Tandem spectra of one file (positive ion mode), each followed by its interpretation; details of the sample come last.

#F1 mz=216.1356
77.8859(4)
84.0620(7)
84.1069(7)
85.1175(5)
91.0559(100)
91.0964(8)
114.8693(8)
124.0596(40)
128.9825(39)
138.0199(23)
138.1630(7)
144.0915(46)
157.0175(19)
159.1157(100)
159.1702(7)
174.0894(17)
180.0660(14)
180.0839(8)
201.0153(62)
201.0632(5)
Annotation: Mass differences fit C3H6 to 174.0894. Ion formula C12H19NNaO+; adduct and structure open. Another ion of the same compound would help confirm this. Much of the strong signal is not assigned to this ion. Eluted at 983 s.

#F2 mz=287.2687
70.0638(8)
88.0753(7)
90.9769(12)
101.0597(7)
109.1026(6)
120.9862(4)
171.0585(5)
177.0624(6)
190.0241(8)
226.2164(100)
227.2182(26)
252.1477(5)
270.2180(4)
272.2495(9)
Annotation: Likely formula C16H34N2O2 ([M+H]+, ion C16H35N2O2+). This scan alone may not settle the call. Eluted at 997 s.

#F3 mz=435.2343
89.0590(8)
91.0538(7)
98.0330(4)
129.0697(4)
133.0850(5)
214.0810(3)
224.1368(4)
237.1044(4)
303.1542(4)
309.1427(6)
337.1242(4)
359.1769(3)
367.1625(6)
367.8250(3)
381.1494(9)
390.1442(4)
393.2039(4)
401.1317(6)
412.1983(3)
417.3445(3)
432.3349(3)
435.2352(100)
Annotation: Ion formula probably C22H36NaO7+. This scan alone may not settle the call. Eluted at 978 s.

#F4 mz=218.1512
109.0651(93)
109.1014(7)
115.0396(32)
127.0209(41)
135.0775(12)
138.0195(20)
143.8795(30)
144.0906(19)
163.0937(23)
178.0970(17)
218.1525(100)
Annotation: By mass alone: 115.0396 C5H7O3+, 109.1014 C8H13+, 109.0651 C7H9O+. Formula: undetermined. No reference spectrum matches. Eluted at 1000 s.

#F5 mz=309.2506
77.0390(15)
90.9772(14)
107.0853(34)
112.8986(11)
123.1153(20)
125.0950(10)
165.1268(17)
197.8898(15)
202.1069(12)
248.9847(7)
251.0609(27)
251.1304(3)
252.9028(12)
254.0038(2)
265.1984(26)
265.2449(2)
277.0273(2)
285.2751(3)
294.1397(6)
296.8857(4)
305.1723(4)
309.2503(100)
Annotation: Ion formula C16H34N2NaO2+; adduct and structure open. Another ion of the same compound would help confirm this. Eluted at 1000 s.

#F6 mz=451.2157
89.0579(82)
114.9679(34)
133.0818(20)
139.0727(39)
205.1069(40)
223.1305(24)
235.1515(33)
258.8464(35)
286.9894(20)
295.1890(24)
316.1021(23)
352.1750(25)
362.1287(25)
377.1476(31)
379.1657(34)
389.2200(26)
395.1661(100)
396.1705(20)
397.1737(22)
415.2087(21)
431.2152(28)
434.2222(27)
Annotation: Ion formula probably C20H35O11+. The call may need more than this one scan. Eluted at 1000 s.

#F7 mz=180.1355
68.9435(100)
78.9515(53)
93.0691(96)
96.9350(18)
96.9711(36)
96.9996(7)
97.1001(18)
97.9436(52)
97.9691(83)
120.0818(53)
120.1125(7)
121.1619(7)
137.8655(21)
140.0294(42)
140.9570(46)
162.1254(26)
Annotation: Mass differences fit H2O to 162.1254. Ion formula probably C9H19NNaO+. Another ion of the same compound would help confirm this. Much of the strong signal is not assigned to this ion. Eluted at 975 s.

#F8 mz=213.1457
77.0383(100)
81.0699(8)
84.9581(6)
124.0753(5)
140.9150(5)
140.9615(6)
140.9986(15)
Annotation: Formula: undetermined. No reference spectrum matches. Eluted at 976 s.

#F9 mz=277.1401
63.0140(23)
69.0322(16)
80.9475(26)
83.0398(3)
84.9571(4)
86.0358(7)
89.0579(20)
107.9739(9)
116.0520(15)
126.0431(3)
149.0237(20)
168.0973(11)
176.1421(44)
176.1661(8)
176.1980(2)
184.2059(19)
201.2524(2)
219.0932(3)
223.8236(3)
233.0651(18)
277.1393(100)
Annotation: Ion formula probably C14H22NaO4+. Another ion of the same compound would help confirm this. Eluted at 994 s.

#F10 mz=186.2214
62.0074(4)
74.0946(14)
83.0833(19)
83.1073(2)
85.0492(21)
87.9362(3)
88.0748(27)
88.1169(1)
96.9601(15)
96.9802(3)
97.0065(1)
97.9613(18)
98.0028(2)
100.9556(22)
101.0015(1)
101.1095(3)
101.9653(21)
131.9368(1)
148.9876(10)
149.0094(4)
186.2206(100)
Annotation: Ion formula probably C12H28N+. Much of the strong signal is not assigned to this ion. Eluted at 962 s.

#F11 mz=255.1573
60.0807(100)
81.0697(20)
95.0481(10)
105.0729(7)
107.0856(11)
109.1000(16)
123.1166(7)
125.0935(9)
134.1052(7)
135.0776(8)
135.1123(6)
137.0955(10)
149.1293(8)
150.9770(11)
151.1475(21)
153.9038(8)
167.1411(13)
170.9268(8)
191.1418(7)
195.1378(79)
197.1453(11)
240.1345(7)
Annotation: Mass differences fit C6H10O4 to 109.1000. Ion formula probably C12H24NaO4+. Eluted at 995 s.

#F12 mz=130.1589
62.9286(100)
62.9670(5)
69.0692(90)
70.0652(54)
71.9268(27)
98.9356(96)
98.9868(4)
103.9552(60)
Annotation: Ion formula C8H20N+; adduct and structure open. Much of the strong signal is not assigned to this ion. Eluted at 992 s.

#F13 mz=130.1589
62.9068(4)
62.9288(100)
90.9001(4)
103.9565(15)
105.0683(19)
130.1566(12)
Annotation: Ion formula probably C8H20N+. Much of the strong signal is not assigned to this ion. Eluted at 962 s.

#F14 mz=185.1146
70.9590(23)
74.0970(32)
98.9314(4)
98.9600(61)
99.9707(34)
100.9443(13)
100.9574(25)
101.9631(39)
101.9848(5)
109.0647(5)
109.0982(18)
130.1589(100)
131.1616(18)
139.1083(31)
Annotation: Mass differences fit CH2O2 to 139.1083. By mass alone: 109.0647 C7H9O+. Formula: undetermined. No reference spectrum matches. Eluted at 997 s.

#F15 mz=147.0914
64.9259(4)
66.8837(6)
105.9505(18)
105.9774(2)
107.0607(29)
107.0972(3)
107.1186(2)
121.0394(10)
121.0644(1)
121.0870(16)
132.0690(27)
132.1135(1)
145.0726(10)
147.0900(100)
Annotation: Likely formula C9H10N2 ([M+H]+, ion C9H11N2+). Eluted at 997 s.

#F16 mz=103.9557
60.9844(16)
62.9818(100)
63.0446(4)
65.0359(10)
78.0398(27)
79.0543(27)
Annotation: Likely inorganic or metal-containing ion. Eluted at 995 s.

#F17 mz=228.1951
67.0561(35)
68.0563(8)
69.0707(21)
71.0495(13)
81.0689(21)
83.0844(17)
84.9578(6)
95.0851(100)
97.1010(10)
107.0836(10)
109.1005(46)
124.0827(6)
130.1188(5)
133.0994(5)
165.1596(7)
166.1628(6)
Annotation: Likely formula C13H22O2 ([M+NH4]+, ion C13H26NO2+). This scan alone may not settle the call. Eluted at 965 s.

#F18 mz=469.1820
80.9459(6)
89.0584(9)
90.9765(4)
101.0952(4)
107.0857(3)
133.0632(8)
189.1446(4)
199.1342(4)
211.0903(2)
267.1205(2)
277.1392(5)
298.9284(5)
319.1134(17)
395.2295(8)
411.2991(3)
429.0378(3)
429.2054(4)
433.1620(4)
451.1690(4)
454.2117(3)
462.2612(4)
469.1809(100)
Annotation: Mass differences fit H2O to 451.1690, 2 H2O to 433.1620. Ion formula probably C24H30NaO8+. Eluted at 995 s.

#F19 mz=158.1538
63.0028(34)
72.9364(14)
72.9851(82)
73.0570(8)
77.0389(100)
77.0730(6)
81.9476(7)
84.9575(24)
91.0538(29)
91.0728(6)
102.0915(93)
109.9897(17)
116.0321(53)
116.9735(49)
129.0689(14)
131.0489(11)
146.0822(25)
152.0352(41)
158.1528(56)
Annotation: Mass differences fit C4H8 to 102.0915. Ion formula probably C9H20NO+. Much of the strong signal is not assigned to this ion. Eluted at 972 s.

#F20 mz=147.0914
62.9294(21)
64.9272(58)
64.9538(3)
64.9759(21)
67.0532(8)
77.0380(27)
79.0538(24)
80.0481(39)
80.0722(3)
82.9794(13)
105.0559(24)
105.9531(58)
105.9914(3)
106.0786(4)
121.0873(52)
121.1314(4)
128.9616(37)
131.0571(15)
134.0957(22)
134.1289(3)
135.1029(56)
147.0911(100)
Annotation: Ion formula probably C9H11N2+. Much of the strong signal is not assigned to this ion. Eluted at 967 s.

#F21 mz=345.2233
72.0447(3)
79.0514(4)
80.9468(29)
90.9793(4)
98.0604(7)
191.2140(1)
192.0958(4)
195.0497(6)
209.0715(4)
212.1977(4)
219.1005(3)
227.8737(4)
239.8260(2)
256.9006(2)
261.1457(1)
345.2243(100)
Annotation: By mass alone: 98.0604 C5H8NO+, 72.0447 C3H6NO+. Formula: undetermined. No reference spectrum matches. Eluted at 973 s.

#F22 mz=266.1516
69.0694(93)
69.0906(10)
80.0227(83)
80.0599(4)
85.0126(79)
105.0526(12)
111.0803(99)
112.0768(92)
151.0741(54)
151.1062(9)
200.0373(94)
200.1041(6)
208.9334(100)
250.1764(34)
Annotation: By mass alone: 111.0803 C7H11O+, 69.0694 C5H9+. Formula: undetermined. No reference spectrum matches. Eluted at 967 s.

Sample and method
Source: Homo sapiens
Acquired on: 6540 Q-TOF LC/MS
Preparation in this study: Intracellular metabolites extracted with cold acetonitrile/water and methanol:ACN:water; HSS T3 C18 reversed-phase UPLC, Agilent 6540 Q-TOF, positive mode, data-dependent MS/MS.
Sample metadata: material: MAIT cells (CD161+ TCR Va7.2+), intracellular extract; time: 16 h; treatment: anti-CD3/CD28 antibodies
Project: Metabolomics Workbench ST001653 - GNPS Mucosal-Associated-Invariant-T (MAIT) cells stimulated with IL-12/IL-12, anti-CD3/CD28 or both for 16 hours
